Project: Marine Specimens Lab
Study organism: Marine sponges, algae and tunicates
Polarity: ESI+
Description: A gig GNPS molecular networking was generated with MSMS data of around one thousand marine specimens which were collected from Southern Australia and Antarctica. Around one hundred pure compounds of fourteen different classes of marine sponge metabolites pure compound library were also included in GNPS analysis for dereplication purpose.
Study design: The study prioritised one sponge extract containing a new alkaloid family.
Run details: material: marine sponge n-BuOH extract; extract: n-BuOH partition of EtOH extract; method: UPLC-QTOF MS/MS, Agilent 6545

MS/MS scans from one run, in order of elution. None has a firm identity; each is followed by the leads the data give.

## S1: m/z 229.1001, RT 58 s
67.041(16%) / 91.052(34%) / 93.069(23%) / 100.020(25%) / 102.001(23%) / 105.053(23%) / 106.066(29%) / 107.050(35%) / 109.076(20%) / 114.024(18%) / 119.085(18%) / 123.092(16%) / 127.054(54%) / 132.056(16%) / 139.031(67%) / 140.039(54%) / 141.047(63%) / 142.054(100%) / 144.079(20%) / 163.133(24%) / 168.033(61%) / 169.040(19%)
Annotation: By mass alone: 123.092 C7H11N2+, 119.085 C9H11+, 109.076 C6H9N2+. Formula candidates: C10H17N2O2S+, score 0.16. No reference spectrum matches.

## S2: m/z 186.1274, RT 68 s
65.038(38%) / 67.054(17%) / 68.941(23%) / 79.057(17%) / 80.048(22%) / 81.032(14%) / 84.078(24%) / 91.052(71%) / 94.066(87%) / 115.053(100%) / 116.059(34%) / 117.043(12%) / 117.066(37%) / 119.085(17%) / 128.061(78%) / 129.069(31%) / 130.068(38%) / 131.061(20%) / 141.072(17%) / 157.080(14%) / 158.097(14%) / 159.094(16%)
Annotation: Ion C13H16N+, likely [M+H]+ of C13H15N; structure open.
Fragment ions: m/z 65.038 C5H5+; m/z 67.054 C5H7+; m/z 80.048 C5H6N+; m/z 94.066 C6H8N+ (C7H8 lost); m/z 115.053 C9H7+ (C4H9N lost); m/z 119.085 C9H11+ (C4H5N lost); m/z 129.069 C10H9+ (C3H7N lost); m/z 158.097 C11H12N+ (C2H4 lost)

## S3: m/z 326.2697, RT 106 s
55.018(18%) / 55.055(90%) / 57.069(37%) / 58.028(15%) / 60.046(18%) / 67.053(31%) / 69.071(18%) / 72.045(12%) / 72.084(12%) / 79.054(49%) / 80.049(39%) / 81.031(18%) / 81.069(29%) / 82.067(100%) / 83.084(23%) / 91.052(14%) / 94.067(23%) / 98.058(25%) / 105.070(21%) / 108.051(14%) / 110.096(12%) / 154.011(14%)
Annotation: Tentative composition C19H36NO3+.
Fragment ions: m/z 55.018 C3H3O+; m/z 55.055 C4H7+; m/z 57.069 C4H9+; m/z 67.053 C5H7+; m/z 69.071 C5H9+; m/z 79.054 C6H7+; m/z 81.069 C6H9+; m/z 83.084 C6H11+; m/z 105.070 C8H9+

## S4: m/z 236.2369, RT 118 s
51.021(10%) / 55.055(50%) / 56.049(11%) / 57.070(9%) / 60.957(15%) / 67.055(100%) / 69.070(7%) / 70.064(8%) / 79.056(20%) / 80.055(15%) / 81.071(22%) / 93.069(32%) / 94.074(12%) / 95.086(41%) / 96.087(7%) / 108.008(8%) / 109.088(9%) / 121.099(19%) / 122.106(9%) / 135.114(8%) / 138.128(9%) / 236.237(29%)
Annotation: Ion C16H30N+, likely [M+H]+ of C16H29N; structure open.
Structure candidates for C16H29N [M+H]+, most likely first: 12% CCCCC=CC=CC=CCCCCCCN (in silico); 88% not listed
Fragment ions: m/z 55.055 C4H7+; m/z 56.049 C3H6N+; m/z 57.070 C4H9+; m/z 67.055 C5H7+; m/z 69.070 C5H9+; m/z 70.064 C4H8N+; m/z 79.056 C6H7+; m/z 81.071 C6H9+; m/z 93.069 C7H9+; m/z 95.086 C7H11+; m/z 138.128 C9H16N+ (C7H14 lost); m/z 236.237 precursor

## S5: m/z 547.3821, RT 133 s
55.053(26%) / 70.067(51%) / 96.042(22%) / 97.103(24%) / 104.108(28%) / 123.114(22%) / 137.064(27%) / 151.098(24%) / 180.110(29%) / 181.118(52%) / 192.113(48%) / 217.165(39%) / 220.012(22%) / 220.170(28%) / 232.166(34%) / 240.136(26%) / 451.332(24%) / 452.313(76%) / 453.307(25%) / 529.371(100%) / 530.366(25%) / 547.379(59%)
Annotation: Losses from the precursor: H2O to 529.371. By mass alone: 104.108 C5H14NO+, 55.053 C4H7+. Formula candidates: C30H51N4O5+, score 0.19. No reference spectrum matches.

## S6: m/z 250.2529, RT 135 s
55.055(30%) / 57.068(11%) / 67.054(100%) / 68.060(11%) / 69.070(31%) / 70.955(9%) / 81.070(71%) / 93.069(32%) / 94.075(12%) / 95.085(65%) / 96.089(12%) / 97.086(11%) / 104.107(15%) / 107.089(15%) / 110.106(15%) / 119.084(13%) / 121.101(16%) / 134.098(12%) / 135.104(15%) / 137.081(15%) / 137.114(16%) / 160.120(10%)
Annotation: Tentative composition C17H32N+.
Fragment ions: m/z 55.055 C4H7+; m/z 67.054 C5H7+; m/z 69.070 C5H9+; m/z 81.070 C6H9+; m/z 93.069 C7H9+; m/z 95.085 C7H11+; m/z 119.084 C9H11+; m/z 121.101 C9H13+

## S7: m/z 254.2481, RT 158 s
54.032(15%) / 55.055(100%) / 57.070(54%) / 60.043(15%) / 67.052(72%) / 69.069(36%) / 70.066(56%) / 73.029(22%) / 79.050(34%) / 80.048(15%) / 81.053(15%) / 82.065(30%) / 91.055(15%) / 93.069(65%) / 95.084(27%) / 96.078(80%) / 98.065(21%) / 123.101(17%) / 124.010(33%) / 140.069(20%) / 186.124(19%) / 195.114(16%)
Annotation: Tentative composition C16H32NO+. Some main peaks are unassigned, so the spectrum may be mixed.

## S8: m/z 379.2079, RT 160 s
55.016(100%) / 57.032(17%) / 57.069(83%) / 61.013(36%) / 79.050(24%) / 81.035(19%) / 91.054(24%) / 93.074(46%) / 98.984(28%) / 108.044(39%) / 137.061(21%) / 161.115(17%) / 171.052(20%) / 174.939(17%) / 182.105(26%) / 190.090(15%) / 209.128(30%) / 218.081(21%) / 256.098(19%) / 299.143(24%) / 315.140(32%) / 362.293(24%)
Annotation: By mass alone: 81.035 C5H5O+, 57.069 C4H9+, 55.016 C3H3O+. No formula scored well. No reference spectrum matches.

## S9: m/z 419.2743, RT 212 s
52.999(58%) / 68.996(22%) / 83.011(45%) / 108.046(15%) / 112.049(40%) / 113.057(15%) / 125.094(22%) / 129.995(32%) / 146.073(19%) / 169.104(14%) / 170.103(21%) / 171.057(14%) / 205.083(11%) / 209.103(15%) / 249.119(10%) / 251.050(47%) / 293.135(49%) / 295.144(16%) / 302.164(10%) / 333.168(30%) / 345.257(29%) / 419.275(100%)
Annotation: Tentative composition C23H40NaO5+. This ion alone may not settle the call.
Fragment ions: m/z 52.999 CH2NaO+; m/z 68.996 C3HO2+; m/z 113.057 C4H10NaO2+; m/z 125.094 C6H14NaO+; m/z 205.083 C10H14NaO3+; m/z 293.135 C14H22NaO5+; m/z 333.168 C17H26NaO5+ (C6H14 lost); m/z 419.275 precursor

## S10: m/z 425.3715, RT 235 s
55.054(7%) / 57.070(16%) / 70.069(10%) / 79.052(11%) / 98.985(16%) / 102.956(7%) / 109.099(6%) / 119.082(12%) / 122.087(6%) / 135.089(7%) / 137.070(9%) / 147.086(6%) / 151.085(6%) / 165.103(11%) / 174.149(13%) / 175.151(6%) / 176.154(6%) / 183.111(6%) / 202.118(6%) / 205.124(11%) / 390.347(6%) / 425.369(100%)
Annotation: By mass alone: 57.070 C4H9+, 55.054 C4H7+. No formula scored well. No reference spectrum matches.

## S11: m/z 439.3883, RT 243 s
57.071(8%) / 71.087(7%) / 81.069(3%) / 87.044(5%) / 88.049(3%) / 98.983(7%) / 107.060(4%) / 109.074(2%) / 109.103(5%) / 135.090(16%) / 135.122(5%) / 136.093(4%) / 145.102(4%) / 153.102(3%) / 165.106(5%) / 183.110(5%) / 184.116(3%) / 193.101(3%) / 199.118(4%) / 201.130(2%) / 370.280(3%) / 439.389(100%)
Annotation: By mass alone: 145.102 C11H13+, 87.044 C4H7O2+. No formula scored well. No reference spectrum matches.

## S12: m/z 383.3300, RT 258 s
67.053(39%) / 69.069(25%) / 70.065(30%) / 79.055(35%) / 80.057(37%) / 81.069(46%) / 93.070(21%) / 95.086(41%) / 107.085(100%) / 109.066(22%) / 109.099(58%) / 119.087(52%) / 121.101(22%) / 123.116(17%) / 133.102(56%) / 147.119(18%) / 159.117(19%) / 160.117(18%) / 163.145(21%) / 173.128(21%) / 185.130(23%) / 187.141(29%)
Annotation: By mass alone: 159.117 C12H15+, 133.102 C10H13+, 109.066 C7H9O+, 95.086 C7H11+, 93.070 C7H9+, 79.055 C6H7+, 70.065 C4H8N+, 69.069 C5H9+. No formula scored well. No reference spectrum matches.

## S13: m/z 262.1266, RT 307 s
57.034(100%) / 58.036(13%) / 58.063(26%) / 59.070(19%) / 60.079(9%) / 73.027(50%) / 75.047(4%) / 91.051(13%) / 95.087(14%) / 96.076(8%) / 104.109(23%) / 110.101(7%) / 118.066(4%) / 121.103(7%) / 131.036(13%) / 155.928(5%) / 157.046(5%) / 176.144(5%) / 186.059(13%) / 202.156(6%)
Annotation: By mass alone: 60.079 C3H10N+, 57.034 C3H5O+. No formula scored well. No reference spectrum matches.

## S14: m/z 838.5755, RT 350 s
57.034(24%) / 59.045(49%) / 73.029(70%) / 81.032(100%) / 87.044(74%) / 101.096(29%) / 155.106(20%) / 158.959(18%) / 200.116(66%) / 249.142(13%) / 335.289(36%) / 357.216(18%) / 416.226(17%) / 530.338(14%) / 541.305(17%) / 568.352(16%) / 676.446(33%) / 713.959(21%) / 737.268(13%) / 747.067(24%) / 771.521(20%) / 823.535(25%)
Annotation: By mass alone: 87.044 C4H7O2+, 73.029 C3H5O2+, 57.034 C3H5O+. No formula scored well. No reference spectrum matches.

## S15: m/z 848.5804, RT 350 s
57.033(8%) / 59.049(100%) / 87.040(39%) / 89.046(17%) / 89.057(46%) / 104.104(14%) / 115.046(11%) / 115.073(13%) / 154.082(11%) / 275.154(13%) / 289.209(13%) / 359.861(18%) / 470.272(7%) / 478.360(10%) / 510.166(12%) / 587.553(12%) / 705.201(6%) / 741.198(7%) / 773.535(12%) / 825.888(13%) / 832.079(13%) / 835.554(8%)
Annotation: By mass alone: 59.049 C3H7O+, 57.033 C3H5O+. No formula scored well. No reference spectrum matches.
